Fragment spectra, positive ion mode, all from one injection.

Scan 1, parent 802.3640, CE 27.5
91.0548/616 [C7H7+] 119.0493/160 [C8H7O+] 134.0965/934 [C9H12N+] 210.1126/999 [C11H16NO3+] 252.1230/240 [C13H18NO4+] 271.0603/161 [C15H11O5+] 283.1694/194 [C19H23O2+] 293.1537/241 [C20H21O2+] 311.1637/451 [C20H23O3+] 353.1743/357 [C22H25O4+] 455.2058/143 [C26H31O7+] 640.3118/181 [C35H46NO10+] 742.3406/200 802.3617/439 [C41H56NO15+ precursor]
Assignment: C41H56NO15+; most likely C41H55NO15 as [M+H]+. No structure assigned.

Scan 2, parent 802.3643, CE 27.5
91.0548/472 [C7H7+] 105.0703/129 [C8H9+] 119.0494/154 [C8H7O+] 134.0965/797 [C9H12N+] 147.0442/133 [C9H7O2+] 210.1126/999 [C11H16NO3+] 252.1235/217 [C13H18NO4+] 283.1690/238 [C19H23O2+] 293.1532/228 [C20H21O2+] 311.1642/462 [C20H23O3+] 353.1742/337 [C22H25O4+] 640.3107/203 [C35H46NO10+] 742.3412/200 802.3637/423 [C41H56NO15+ precursor]
Assignment: C41H56NO15+; most likely C41H55NO15 as [M+H]+. No structure assigned.

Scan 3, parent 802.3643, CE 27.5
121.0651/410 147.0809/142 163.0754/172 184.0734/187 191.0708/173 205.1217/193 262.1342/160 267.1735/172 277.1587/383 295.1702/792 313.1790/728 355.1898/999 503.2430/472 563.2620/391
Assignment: By mass alone: 121.0651 C8H9O+. Formula: undetermined. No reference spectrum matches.

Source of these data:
Species named by the depositors: Taxus wallichiana var. chinensis
MS platform: Q Exactive
Data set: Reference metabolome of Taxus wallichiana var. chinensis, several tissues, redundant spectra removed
